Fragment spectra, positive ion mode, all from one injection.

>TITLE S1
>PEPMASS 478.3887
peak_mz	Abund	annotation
88.0778	6
88.1125	100	C5H14N+
413.2633	27
418.1602	3
429.3728	12
433.3293	3
461.3996	25
461.4268	4
478.3920	45	precursor
END
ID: Ion formula probably C29H52NO4+. A better scan would help confirm this. RT 5.2 min.

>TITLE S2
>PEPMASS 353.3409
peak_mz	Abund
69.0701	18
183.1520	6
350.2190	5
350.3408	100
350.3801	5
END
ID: Ion formula probably C23H45O2+. A better scan would help confirm this. RT 5.2 min.

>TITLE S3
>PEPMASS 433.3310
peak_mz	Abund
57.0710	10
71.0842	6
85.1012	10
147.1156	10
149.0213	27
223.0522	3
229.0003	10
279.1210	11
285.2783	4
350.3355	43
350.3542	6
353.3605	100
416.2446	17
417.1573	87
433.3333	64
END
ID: Ion formula probably C27H45O4+. A better scan would help confirm this. Much of the strong signal is not assigned to this ion. RT 5.2 min.

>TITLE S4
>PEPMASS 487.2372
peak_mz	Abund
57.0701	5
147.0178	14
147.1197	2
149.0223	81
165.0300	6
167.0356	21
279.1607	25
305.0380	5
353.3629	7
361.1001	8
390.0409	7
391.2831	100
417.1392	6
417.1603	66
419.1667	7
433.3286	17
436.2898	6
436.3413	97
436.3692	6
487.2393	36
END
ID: Ion formula probably C24H41O6P2+. A better scan would help confirm this. RT 5.2 min.

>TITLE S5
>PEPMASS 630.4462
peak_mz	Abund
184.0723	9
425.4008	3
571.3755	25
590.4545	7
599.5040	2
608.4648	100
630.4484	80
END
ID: Ion formula probably C32H66NNaO7P+. RT 5.2 min.

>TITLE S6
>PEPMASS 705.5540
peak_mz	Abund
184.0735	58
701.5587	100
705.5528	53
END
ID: Ion formula probably C38H78N2O7P+. RT 5.3 min.

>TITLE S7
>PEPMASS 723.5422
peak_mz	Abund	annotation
184.0735	1
540.4740	18	C34H63NNaO2+ (C5H14NO4P lost)
664.4678	26	C36H68NNaO6P+ (C3H9N lost)
701.5588	3
705.5537	5
721.2358	1
723.5423	100	precursor
END
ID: Likely formula C39H77N2O6P ([M+Na]+, ion C39H77N2NaO6P+). Class: Sphingolipids. RT 5.3 min.

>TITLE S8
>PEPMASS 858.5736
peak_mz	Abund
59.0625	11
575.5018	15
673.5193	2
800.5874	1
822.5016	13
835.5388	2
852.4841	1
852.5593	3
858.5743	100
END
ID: Ion formula probably C50H76N5O7+. This ion alone may not settle the call. RT 5.3 min.

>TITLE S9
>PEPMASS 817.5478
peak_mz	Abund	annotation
163.1113	2
217.1584	17	C15H21O+
219.1745	98	C15H23O+
260.1644	8	C16H22NO2+
346.1767	21	C18H24N3O4+
564.3442	76	C33H46N3O5+
616.1779	3
632.3334	27	C36H46N3O7+ (C12H27N lost)
675.5420	4
688.3955	31	C40H54N3O7+ (C8H19N lost)
744.4575	12	C44H62N3O7+ (C4H11N lost)
782.5092	34	C48H68N3O6+ (H2O + NH3 lost)
817.5478	100	precursor
END
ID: Likely formula C48H69N3O7 ([M+NH4]+, ion C48H73N4O7+). Class: Benzene and substituted derivatives. RT 5.3 min.
Ranked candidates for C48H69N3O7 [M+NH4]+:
CC(C)(C)c1cc(Cn2c(=O)n(Cc3cc(C(C)(C)C)c(O)c(C(C)(C)C)c3)c(=O)n(C(O)c3cc(C(C)(C)C)c(O)c(C(C)(C)C)c3)c2=O)cc(C(C)(C)C)c1O (in silico) 0.12
CC(C)(C)c1cc(Cn2c(=O)n(Cc3cc(C(C)(C)C)c(O)c(C(C)(C)C)c3)c(=O)n(Cc3cc(C(C)(C)C)c(O)c(C(C)(C)CO)c3)c2=O)cc(C(C)(C)C)c1O (in silico) 0.04
not listed 0.84

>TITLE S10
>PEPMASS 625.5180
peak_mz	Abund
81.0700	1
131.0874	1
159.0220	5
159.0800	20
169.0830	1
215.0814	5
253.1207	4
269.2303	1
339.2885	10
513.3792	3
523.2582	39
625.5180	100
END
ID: Reads as siloxane background ion. A better scan would help confirm this. RT 5.3 min.

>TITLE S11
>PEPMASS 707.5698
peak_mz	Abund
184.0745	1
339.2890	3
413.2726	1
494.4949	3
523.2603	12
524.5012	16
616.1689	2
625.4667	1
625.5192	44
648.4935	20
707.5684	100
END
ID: Reads as siloxane background ion. A better scan would help confirm this. RT 5.4 min.

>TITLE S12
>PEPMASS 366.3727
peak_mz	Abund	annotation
55.0562	2
57.0707	2	C4H9+
69.0706	3	C5H9+
71.0865	2	C5H11+
81.0704	2	C6H9+
83.0852	3	C6H11+
85.1010	1	C6H13+
95.0855	1	C7H11+
97.1001	2
109.1011	1	C8H13+
111.1169	1	C8H15+
121.0998	2
123.1174	1	C9H15+
125.0964	1	C8H13O+
128.1067	1	C7H14NO+
135.1168	3	C10H15+
137.1323	1	C10H17+
139.1129	2	C9H15O+
149.1321	2	C11H17+
153.1239	1
156.1361	1
163.1482	1	C12H19+
165.1632	2	C12H21+
167.1446	1
170.1561	2
184.1700	1	C11H22NO+ (C13H26 lost)
191.1791	1	C14H23+ (C10H25NO lost)
212.1992	1
268.2632	1	C17H34NO+ (C7H14 lost)
279.0953	3
296.2911	1
331.3383	7	C24H43+ (H2O + NH3 lost)
340.3572	24	C22H46NO+ (C2H2 lost)
349.3452	14	C24H45O+ (NH3 lost)
362.3392	5
366.3729	100	precursor
END
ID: Tentatively the lipid FA 24:1 amide (C24H47NO, [M+H]+). RT 5.4 min.

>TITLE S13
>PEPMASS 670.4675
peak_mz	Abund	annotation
119.0860	33	C9H11+
385.2960	3
415.1840	2
519.3675	4
533.3854	2
621.3467	26
643.3233	22
653.4423	100	C40H61O7+ (NH3 lost)
670.4683	45	precursor
END
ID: Likely formula C40H60O7 ([M+NH4]+, ion C40H64NO7+). RT 5.4 min.
Ranked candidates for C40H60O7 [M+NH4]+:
CCCCCCCCCCCCCCCCCC(=O)OCC(O)C1OC(c2ccc(C)cc2)OC2COC(c3ccc(C)cc3)OC21 0.30
CCCCCCCCCCCCCCCCCC(=O)OCC(O)C1OC(c2ccc(C)c(C)c2)OC2COC(c3ccccc3)OC21 (in silico) 0.03
CCCCCCCCCCCCCCCC(=O)OCC(O)C1OC(c2ccc(CC)cc2)OC2COC(c3ccc(CC)cc3)OC21 (in silico) 0.03
not listed 0.64

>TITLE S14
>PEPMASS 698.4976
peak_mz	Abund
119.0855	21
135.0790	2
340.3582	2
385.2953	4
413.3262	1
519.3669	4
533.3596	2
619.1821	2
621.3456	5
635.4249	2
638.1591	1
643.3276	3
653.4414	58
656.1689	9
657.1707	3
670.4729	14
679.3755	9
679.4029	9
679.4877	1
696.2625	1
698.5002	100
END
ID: Mass differences fit C2H7N to 653.4414. Small ions: 119.0855 C9H11+. Tentative formulas, best first: C42H68NO7+, score 0.17. RT 5.4 min.

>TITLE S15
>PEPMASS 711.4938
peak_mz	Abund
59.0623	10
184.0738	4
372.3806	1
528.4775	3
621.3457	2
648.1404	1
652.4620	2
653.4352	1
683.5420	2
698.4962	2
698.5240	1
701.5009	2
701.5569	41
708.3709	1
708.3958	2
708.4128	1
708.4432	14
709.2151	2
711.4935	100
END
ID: Ion formula probably C42H67N2O7+. This ion alone may not settle the call. RT 5.5 min.

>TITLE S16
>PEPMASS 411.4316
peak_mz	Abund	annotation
316.0909	2
352.2326	3
352.3572	100	C23H46NO+ (C3H9N lost)
388.2013	3
388.3532	86
411.4282	19	precursor
END
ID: Ion formula probably C26H55N2O+. Class: Fatty Acyls. RT 5.5 min.

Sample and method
Species: Mus musculus
This injection: material: plasma; time: 10 months; treatment: maternal control diet, no BPA
Project: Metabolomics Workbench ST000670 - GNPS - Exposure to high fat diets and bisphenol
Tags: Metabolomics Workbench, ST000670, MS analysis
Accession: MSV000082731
